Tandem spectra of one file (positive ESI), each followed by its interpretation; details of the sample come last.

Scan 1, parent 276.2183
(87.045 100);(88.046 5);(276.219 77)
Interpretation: Fragments with one fitting formula: 87.045 C4H7O2+. Tentative formulas, best first: C14H30NO4+, score 0.28. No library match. Retention time: 3.1 min.

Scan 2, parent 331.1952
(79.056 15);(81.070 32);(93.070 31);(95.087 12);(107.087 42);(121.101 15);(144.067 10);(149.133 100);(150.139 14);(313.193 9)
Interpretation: Fragments with one fitting formula: 149.133 C11H17+, 107.087 C8H11+, 93.070 C7H9+, 81.070 C6H9+. No formula scored well. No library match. Retention time: 3.5 min.

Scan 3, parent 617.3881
(255.233 2) "C16H31O2+";(299.259 2) "C18H35O3+";(321.242 23) "C18H34NaO3+";(322.244 3);(363.164 4) "C14H28NaO9+";(389.180 1) "C16H30NaO9+";(407.191 3);(559.382 10) "C28H56NaO9+ (loss of C2H2O2)";(560.388 3);(617.388 100) "precursor"
Interpretation: Likely formula C30H58O11 ([M+Na]+, ion C30H58NaO11+). A better scan would help confirm this. Retention time: 5.3 min.
Candidates for C30H58O11 [M+Na]+, with the chance of each: CCCCCCCCCCCCCC(=O)OCCOCCOCCOCCOCCOCCOCCOCC(=O)O (in silico) 14% | something else 86%

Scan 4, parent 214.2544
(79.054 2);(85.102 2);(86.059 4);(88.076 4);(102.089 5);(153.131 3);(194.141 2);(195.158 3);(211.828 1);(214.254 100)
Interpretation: Fragments with one fitting formula: 85.102 C6H13+. No formula scored well. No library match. Retention time: 4.5 min.

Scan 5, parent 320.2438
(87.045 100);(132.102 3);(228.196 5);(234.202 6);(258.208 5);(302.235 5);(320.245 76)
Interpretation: Tentative formulas, best first: C16H34NO5+, score 0.88. Top candidate: [M+H]+ of C16H33NO5. If C16H34NO5+: main product ions: 302.235 C16H32NO4+, 258.208 C14H28NO3+, 228.196 C13H26NO2+, 87.045 C4H7O2+. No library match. Retention time: 3.1 min.

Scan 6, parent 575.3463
(89.060 72) "C4H9O2+";(133.087 100) "C6H13O3+";(169.194 18);(177.113 35) "C8H17O4+";(213.219 24);(257.245 22);(273.184 21);(327.202 44) "C14H31O8+";(495.390 48) "C26H55O8+ (loss of SO3)";(573.354 27)
Interpretation: [M+H]+ of C26H54O11S; a weak lead is CCCCCCCCCCCCOCCOCCOCCOCCOCCOCCOCCOS(=O)(=O)O or something close to it. Retention time: 3.8 min.
Candidates for C26H54O11S [M+H]+, with the chance of each: CCCCCCCCCCCCOCCOCCOCCOCCOCCOCCOCCOS(=O)(=O)O 66% | something else 34%

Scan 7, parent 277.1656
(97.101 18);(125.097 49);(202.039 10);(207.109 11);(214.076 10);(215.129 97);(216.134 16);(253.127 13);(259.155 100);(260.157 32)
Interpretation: Tentative formulas, best first: C13H25O6+, score 0.73. Top candidate: [M+H]+ of C13H24O6. If C13H25O6+: assigned ions: 259.155 C13H23O5+, 215.129 C11H19O4+, 125.097 C8H13O+, 97.101 C7H13+. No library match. Retention time: 2.7 min.

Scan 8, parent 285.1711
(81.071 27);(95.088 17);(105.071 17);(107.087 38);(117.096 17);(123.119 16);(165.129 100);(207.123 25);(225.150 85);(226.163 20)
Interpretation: Losses from the precursor: C6H10O5 to 123.119. Fragments with one fitting formula: 165.129 C11H17O+, 105.071 C8H9+, 81.071 C6H9+. No formula scored well. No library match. Retention time: 3.1 min.

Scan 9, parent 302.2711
(99.081 4) "C6H11O+";(120.097 4);(165.816 4);(212.240 14);(229.198 5);(240.233 100) "C15H30NO+ (loss of C2H6O2)";(241.239 21);(274.276 19) "C16H36NO2+ (loss of CO)";(275.272 4);(302.274 6)
Interpretation: Likely formula C17H35NO3 ([M+H]+, ion C17H36NO3+). Retention time: 4.5 min.

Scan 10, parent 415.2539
(87.044 9) "C4H7O2+";(89.060 77) "C4H9O2+";(90.067 11);(103.041 7);(133.086 100) "C6H13O3+";(147.068 9);(177.114 34);(235.117 10);(371.228 11) "C16H35O9+ (loss of C2H4O)";(415.258 8) "precursor"
Interpretation: Likely Nonaethylene glycol, OCCOCCOCCOCCOCCOCCOCCOCCOCCO (C18H38O10, [M+H]+). A better scan would help confirm this. Retention time: 2.2 min.
Candidates for C18H38O10 [M+H]+, with the chance of each: Nonaethylene glycol, OCCOCCOCCOCCOCCOCCOCCOCCOCCO 90% | something else 10%

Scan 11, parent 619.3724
(89.061 100) "C4H9O2+";(133.086 75);(169.197 15);(177.112 48) "C8H17O4+";(221.137 20) "C14H21S+";(257.251 30);(371.230 29) "C16H35O9+";(539.415 77) "C28H59O9+ (loss of SO3)";(540.420 13);(617.384 16)
Interpretation: [M+H]+ of C28H58O12S; a weak lead is CCCCCCCCCCCCOCCOCCOCCOCCOCCOCCOCCOCCOS(=O)(=O)O or something close to it. Retention time: 3.8 min.
Candidates for C28H58O12S [M+H]+, with the chance of each: CCCCCCCCCCCCOCCOCCOCCOCCOCCOCCOCCOCCOS(=O)(=O)O 55% | something else 45%

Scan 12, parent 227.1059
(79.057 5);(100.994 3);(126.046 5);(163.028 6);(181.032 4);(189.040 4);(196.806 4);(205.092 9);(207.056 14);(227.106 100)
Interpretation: No formula scored well. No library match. Retention time: 2.3 min.

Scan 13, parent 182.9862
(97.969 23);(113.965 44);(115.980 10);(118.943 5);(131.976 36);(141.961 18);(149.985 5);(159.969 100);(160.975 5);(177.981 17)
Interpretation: Likely inorganic or metal-containing ion. Retention time: 2.0 min.

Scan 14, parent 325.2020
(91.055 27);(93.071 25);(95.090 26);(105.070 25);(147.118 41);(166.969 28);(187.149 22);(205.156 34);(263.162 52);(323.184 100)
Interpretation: Fragments with one fitting formula: 147.118 C11H15+, 105.070 C8H9+, 93.071 C7H9+, 91.055 C7H7+. Commonly read as 91.055 (benzyl or tropylium), though other structures fit. No formula scored well. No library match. Retention time: 3.7 min.

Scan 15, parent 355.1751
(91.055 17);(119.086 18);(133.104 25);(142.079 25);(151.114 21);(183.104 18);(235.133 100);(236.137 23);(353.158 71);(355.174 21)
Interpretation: Fragments with one fitting formula: 119.086 C9H11+, 91.055 C7H7+. Commonly read as 91.055 (benzyl or tropylium), though other structures fit. No formula scored well. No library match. Retention time: 3.0 min.

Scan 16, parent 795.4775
(85.101 18) "C6H13+";(89.060 93) "C4H9O2+";(133.086 68) "C6H13O3+";(169.195 19) "C12H25+";(177.113 64) "C8H17O4+";(221.138 34) "C10H21O5+";(257.247 44);(301.277 28) "C18H37O3+";(715.523 100) "C36H75O13+ (loss of SO3)";(716.525 50)
Interpretation: [M+H]+ of C36H74O16S; a weak lead is CCCCCCCCCCCCOCCOCCOCCOCCOCCOCCOCCOCCOCCOCCOCCOCCOS(=O)(=O)O or something close to it. Retention time: 3.9 min.
Candidates for C36H74O16S [M+H]+, with the chance of each: CCCCCCCCCCCCOCCOCCOCCOCCOCCOCCOCCOCCOCCOCCOCCOCCOS(=O)(=O)O 55% | something else 45%

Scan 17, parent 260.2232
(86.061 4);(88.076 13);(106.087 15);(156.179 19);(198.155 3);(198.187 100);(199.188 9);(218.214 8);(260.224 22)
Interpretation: Fragments with one fitting formula: 106.087 C4H12NO2+, 88.076 C4H10NO+. Tentative formulas, best first: C14H30NO3+, score 0.31. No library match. Retention time: 3.3 min.

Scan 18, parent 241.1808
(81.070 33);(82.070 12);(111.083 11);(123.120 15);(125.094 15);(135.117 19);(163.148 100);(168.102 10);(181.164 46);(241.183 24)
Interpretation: Ion formula probably C14H25O3+. A better scan would help confirm this. Retention time: 3.7 min.

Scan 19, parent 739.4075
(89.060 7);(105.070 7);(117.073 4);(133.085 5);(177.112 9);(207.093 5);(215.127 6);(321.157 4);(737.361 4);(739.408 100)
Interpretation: Fragments with one fitting formula: 105.070 C8H9+, 89.060 C4H9O2+. Commonly read as 89.060 (polyethylene glycol unit), though other structures fit. No formula scored well. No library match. Retention time: 2.9 min.

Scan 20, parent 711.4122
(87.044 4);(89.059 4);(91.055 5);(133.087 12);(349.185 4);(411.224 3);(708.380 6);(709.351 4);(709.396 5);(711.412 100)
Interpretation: Fragments with one fitting formula: 133.087 C6H13O3+, 91.055 C7H7+, 89.059 C4H9O2+, 87.044 C4H7O2+. Commonly read as 133.087 (polyethylene glycol unit), 91.055 (benzyl or tropylium), 89.059 (polyethylene glycol unit), though other structures fit. No formula scored well. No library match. Retention time: 3.1 min.

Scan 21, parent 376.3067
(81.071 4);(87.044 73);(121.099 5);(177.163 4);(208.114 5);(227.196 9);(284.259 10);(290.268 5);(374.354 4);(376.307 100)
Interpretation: Fragments with one fitting formula: 87.044 C4H7O2+, 81.071 C6H9+. Tentative formulas, best first: C20H42NO5+, score 0.43. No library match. Retention time: 4.4 min.

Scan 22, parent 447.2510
(84.082 73) "C5H10N+";(168.138 83);(190.065 24) "C14H8N+";(196.134 100) "C11H18NO2+";(205.078 15) "C14H9N2+";(206.084 16) "C14H10N2+•";(207.092 98) "C14H11N2+";(208.096 15);(235.099 82) "C14H11N4+";(445.235 41)
Interpretation: Likely CCCCC(=O)NC1(C(=O)NCc2ccc(-c3ccccc3-c3nn[nH]n3)cc2)CCCC1 (C25H30N6O2, [M+H]+). Retention time: 3.2 min.
Candidates for C25H30N6O2 [M+H]+, with the chance of each: CCCCC(=O)NC1(C(=O)NCc2ccc(-c3ccccc3-c3nn[nH]n3)cc2)CCCC1 72% | something else 28%

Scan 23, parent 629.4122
(89.060 12) "C4H9O2+";(133.087 14) "C6H13O3+";(171.139 100) "C10H19O2+";(172.143 10);(177.114 5) "C8H17O4+";(215.166 3)
Interpretation: Tentatively CCCCCCCC(=O)OCCOCCOCCOCCOCCOCCOCCOCCOCCOCCOCCO (C30H60O13, [M+H]+). Retention time: 3.5 min.
Candidates for C30H60O13 [M+H]+, with the chance of each: CCCCCCCC(=O)OCCOCCOCCOCCOCCOCCOCCOCCOCCOCCOCCO 68% | CCCCC(CC)C(=O)OCCOCCOCCOCCOCCOCCOCCOCCOCCOCCOCCO 7% | something else 25%

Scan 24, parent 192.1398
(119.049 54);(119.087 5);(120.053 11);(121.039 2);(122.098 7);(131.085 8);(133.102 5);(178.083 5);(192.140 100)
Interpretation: Fragments with one fitting formula: 133.102 C10H13+, 131.085 C10H11+, 119.087 C9H11+. No formula scored well. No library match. Retention time: 3.1 min.

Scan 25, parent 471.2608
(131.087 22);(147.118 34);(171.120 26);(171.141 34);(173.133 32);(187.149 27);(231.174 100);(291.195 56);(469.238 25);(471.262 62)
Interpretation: Ion formula probably C24H39O9+. Retention time: 3.6 min.

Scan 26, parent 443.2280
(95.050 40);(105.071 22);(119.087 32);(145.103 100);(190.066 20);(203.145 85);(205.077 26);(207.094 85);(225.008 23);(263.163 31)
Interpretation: Ion formula probably C22H35O9+. A better scan would help confirm this. Retention time: 3.3 min.

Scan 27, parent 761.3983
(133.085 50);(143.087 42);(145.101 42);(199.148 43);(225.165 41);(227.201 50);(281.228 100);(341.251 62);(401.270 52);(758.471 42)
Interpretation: Fragments with one fitting formula: 145.101 C11H13+, 143.087 C11H11+. No formula scored well. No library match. Retention time: 4.4 min.

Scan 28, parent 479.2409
(82.066 18) "C5H8N+";(87.045 18) "C4H7O2+";(89.060 73);(100.076 40) "C5H10NO+";(102.067 21) "C3H8N3O+";(133.087 100);(177.111 29);(207.092 81) "C14H11N2+";(379.187 20);(477.230 16)
Interpretation: Ion formula probably C25H31N6O4+. This ion alone may not settle the call. Retention time: 2.7 min.

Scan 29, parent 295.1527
(83.011 4) "C2H4NaO2+";(95.089 9);(123.116 3);(135.116 4);(153.128 11) "C10H17O+ (loss of C4H7NaO4)";(154.129 5);(233.119 3);(235.132 44) "C12H20NaO3+ (loss of C2H4O2)";(237.144 3);(295.153 100) "precursor"
Interpretation: Likely formula C14H24O5 ([M+Na]+, ion C14H24NaO5+). A better scan would help confirm this. Retention time: 3.1 min.
Candidates for C14H24O5 [M+Na]+, with the chance of each: CC(=O)OC1CC(C(C)(C)O)C(OC(C)=O)CC1C 29% | CC(=O)OCC(C)C1OCC(OC(C)=O)C(C)C1C 4% | CCC1(C(C)C)OC(OC(C)=O)C(OC(C)=O)C1C 4% | [(3R,4S)-2-acetyloxy-4,5,5-triethyloxolan-3-yl] acetate, CCC1C(OC(C)=O)C(OC(C)=O)OC1(CC)CC 3% | something else 60%

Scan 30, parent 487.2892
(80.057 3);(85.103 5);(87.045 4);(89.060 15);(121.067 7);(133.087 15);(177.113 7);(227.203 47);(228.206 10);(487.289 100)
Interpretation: Fragments with one fitting formula: 89.060 C4H9O2+, 87.045 C4H7O2+. Commonly read as 89.060 (polyethylene glycol unit), though other structures fit. No formula scored well. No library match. Retention time: 4.5 min.

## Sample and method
Source: Homo sapiens
Mass spectrometer: maXis
Preparation in this study: Fecal swab heads extracted with 90% ethanol-water, sonicated, dried and resuspended; reverse-phase C18 UHPLC on Bruker Impact HD qTOF, positive ESI, data-dependent MS/MS.
Study design: Fecal swab extracts from American Gut participants were profiled by untargeted LC-MS/MS. The design compares people who eat more than 30 types of plants per week with those who eat fewer than 10.
Sample: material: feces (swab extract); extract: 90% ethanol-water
Data set: AMG Veg 500 09222016
Keywords: fecal, American Gut, plant eaters
